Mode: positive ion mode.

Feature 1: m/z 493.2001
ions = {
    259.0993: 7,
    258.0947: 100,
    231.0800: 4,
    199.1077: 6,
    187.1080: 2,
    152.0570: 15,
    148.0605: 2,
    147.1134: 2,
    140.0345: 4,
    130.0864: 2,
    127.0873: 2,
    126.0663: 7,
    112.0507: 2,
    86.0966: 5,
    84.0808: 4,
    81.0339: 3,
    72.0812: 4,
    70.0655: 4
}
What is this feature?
[2M+Na]+ of C9H17NO6; probably Methyl 2-acetamido-2-deoxy-glucopyranoside, COC1OC(CO)C(O)C(O)C1NC(C)=O or a near isomer. Likely class: Organooxygen compounds. Another ion of the same compound would help confirm this. tR 21 s.
Peaks:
  m/z 86.0966 C5H12N+
  m/z 199.1077 C9H15N2O3+
  m/z 231.0800 C17H11O+
  m/z 258.0947 C9H17NNaO6+

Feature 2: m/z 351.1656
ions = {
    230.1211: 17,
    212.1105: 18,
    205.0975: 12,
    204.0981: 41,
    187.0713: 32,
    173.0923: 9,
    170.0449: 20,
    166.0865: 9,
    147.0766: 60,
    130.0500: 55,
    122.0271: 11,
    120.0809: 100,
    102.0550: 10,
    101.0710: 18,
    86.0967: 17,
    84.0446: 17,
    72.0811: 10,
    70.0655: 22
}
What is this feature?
[M+H]+ of C16H22N4O5; probably Gly-Phe-Gln, NCC(=O)NC(Cc1ccccc1)C(=O)NC(CCC(N)=O)C(=O)O or a near isomer. Likely class: Carboxylic acids and derivatives. tR 29 s.
Candidates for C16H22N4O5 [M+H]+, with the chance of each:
  Gly-Phe-Gln, NCC(=O)NC(Cc1ccccc1)C(=O)NC(CCC(N)=O)C(=O)O (0.70)
  none of these (0.30)
Peaks:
  m/z 70.0655 C4H8N+
  m/z 72.0811 C4H10N+
  m/z 84.0446 C4H6NO+
  m/z 86.0967 C5H12N+
  m/z 101.0710 C4H9N2O+
  m/z 102.0550 C4H8NO2+
  m/z 120.0809 C8H10N+
  m/z 130.0500 C5H8NO3+
  m/z 147.0766 C5H11N2O3+
  m/z 166.0865 C9H12NO2+ (loss of C7H11N3O3)
  m/z 170.0449 C7H8NO4+ (loss of C9H15N3O)
  m/z 173.0923 C7H13N2O3+ (loss of C9H10N2O2)
  m/z 187.0713 C7H11N2O4+ (loss of C9H12N2O)
  m/z 204.0981 C7H14N3O4+ (loss of C9H9NO)
  m/z 205.0975 C11H13N2O2+ (loss of C5H10N2O3)

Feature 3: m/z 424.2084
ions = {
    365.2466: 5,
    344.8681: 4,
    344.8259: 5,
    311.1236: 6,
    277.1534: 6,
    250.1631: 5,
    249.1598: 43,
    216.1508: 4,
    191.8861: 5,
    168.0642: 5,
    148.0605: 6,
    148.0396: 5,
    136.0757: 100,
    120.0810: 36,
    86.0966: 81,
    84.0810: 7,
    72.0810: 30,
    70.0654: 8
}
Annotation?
[M+H]+ of C20H29N3O7; a weak lead is Ile-Tyr-Glu, CCC(C)C(N)C(=O)NC(Cc1ccc(O)cc1)C(=O)NC(CCC(=O)O)C(=O)O or something close to it. Likely class: Polypeptides. This scan alone may not settle the call. tR 55 s.
Candidates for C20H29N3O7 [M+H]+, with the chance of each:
  Ile-Tyr-Glu, CCC(C)C(N)C(=O)NC(Cc1ccc(O)cc1)C(=O)NC(CCC(=O)O)C(=O)O (0.39)
  Leu-Tyr-Glu, CC(C)CC(N)C(=O)NC(Cc1ccc(O)cc1)C(=O)NC(CCC(=O)O)C(=O)O (0.07)
  none of these (0.54)
Peaks:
  m/z 70.0654 C4H8N+
  m/z 72.0810 C4H10N+
  m/z 84.0810 C5H10N+
  m/z 86.0966 C5H12N+
  m/z 120.0810 C8H10N+
  m/z 136.0757 C8H10NO+
  m/z 148.0396 C8H6NO2+
  m/z 148.0605 C5H10NO4+
  m/z 249.1598 C14H21N2O2+ (loss of C6H9NO5)
  m/z 311.1236 C14H19N2O6+ (loss of C6H11NO)

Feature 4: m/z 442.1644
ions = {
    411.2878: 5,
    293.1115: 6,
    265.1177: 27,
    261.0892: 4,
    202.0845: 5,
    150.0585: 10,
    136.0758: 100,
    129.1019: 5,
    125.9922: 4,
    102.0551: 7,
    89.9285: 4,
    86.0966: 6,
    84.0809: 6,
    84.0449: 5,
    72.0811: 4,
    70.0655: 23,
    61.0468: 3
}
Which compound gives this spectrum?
Likely formula C19H27N3O7S ([M+H]+, ion C19H28N3O7S+). tR 119 s.
Candidates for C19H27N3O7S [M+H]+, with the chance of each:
  Tyr-Glu-Met, CSCCC(NC(=O)C(CCC(=O)O)NC(=O)C(N)Cc1ccc(O)cc1)C(=O)O (0.18)
  Glu-Tyr-Met, CSCCC(NC(=O)C(Cc1ccc(O)cc1)NC(=O)C(N)CCC(=O)O)C(=O)O (0.04)
  none of these (0.78)
Peaks:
  m/z 70.0655 C4H8N+
  m/z 72.0811 C4H10N+
  m/z 84.0449 C4H6NO+
  m/z 84.0809 C5H10N+
  m/z 86.0966 C5H12N+
  m/z 102.0551 C4H8NO2+
  m/z 129.1019 C6H13N2O+
  m/z 136.0758 C8H10NO+
  m/z 150.0585 C5H12NO2S+
  m/z 265.1177 C13H17N2O4+ (loss of C6H11NO3S)
  m/z 293.1115 C18H17N2S+ (loss of CH11NO7)

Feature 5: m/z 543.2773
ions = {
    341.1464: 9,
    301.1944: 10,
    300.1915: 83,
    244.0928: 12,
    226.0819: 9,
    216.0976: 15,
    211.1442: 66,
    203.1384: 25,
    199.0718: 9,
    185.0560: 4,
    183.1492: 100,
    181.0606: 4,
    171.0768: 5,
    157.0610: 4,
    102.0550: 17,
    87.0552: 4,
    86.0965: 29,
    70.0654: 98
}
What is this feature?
Ion formula probably C23H39N6O9+. tR 131 s.
Peaks:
  m/z 70.0654 C4H8N+
  m/z 86.0965 C5H12N+
  m/z 102.0550 C4H8NO2+
  m/z 171.0768 C7H11N2O3+
  m/z 183.1492 C10H19N2O+
  m/z 199.0718 C8H11N2O4+
  m/z 203.1384 C9H19N2O3+
  m/z 211.1442 C11H19N2O2+
  m/z 216.0976 C8H14N3O4+
  m/z 226.0819 C9H12N3O4+
  m/z 244.0928 C9H14N3O5+
  m/z 300.1915 C14H26N3O4+
  m/z 341.1464 C14H21N4O6+

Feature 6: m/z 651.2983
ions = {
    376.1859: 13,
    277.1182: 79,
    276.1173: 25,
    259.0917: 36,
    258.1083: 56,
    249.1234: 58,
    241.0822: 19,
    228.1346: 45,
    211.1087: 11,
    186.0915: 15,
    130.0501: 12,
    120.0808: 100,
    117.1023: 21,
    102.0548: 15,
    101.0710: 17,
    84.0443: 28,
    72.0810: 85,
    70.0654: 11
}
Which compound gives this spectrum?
Ion formula probably C29H43N6O11+. tR 145 s.
Candidates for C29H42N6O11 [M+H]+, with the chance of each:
  CC(C)C(NC(=O)C(N)CCC(N)=O)C(=O)NC(CCC(=O)O)C(=O)NC(Cc1ccccc1)C(=O)NC(CCC(=O)O)C(=O)O (in silico) (0.09)
  CC(NC(=O)C(C)NC(=O)C(CC(=O)O)NC(=O)C(N)CCC(=O)O)C(=O)NC(Cc1ccccc1)C(=O)NC(C(=O)O)C(C)C (0.03)
  none of these (0.88)
Peaks:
  m/z 70.0654 C4H8N+
  m/z 72.0810 C4H10N+
  m/z 84.0443 C4H6NO+
  m/z 101.0710 C4H9N2O+
  m/z 102.0548 C4H8NO2+
  m/z 117.1023 C5H13N2O+
  m/z 120.0808 C8H10N+
  m/z 130.0501 C5H8NO3+
  m/z 186.0915 C12H12NO+
  m/z 211.1087 C10H15N2O3+
  m/z 228.1346 C10H18N3O3+
  m/z 241.0822 C10H13N2O5+
  m/z 249.1234 C13H17N2O3+
  m/z 258.1083 C10H16N3O5+
  m/z 259.0917 C10H15N2O6+
  m/z 276.1173 C8H16N6O5+•
  m/z 277.1182 C14H17N2O4+
  m/z 376.1859 C19H26N3O5+

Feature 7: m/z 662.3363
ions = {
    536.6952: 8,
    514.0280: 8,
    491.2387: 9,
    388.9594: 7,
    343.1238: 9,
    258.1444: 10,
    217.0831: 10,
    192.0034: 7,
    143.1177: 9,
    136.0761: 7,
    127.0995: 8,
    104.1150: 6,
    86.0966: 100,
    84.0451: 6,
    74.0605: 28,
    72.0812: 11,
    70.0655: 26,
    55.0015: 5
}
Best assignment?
By mass alone: 136.0761 C8H10NO+, 86.0966 C5H12N+, 84.0451 C4H6NO+, 74.0605 C3H8NO+, 72.0812 C4H10N+, 70.0655 C4H8N+. Possible markers: 86.0966 (leucine or isoleucine immonium), 70.0655 (proline immonium). No confident formula. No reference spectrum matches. tR 154 s.

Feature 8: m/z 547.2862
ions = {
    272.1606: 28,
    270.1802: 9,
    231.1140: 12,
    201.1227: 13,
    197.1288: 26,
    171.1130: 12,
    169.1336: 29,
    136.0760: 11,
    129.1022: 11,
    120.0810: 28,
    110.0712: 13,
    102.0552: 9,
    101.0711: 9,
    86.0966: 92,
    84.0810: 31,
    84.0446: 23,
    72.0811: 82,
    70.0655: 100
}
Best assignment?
Likely formula C26H38N6O7 ([M+H]+, ion C26H39N6O7+). This scan alone may not settle the call. tR 164 s.
Candidates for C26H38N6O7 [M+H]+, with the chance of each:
  CC(C)C(NC(=O)C1CCCN1C(=O)C(Cc1ccccc1)NC(=O)C(N)CCC(N)=O)C(=O)NCC(=O)O (in silico) (0.17)
  none of these (0.83)
Peaks:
  m/z 70.0655 C4H8N+
  m/z 72.0811 C4H10N+
  m/z 84.0446 C4H6NO+
  m/z 84.0810 C5H10N+
  m/z 86.0966 C5H12N+
  m/z 101.0711 C4H9N2O+
  m/z 102.0552 C4H8NO2+
  m/z 110.0712 C5H8N3+
  m/z 120.0810 C8H10N+
  m/z 129.1022 C6H13N2O+
  m/z 136.0760 C8H10NO+
  m/z 169.1336 C9H17N2O+
  m/z 171.1130 C8H15N2O2+
  m/z 197.1288 C10H17N2O2+
  m/z 201.1227 C9H17N2O3+
  m/z 231.1140 C13H15N2O2+
  m/z 272.1606 C12H22N3O4+
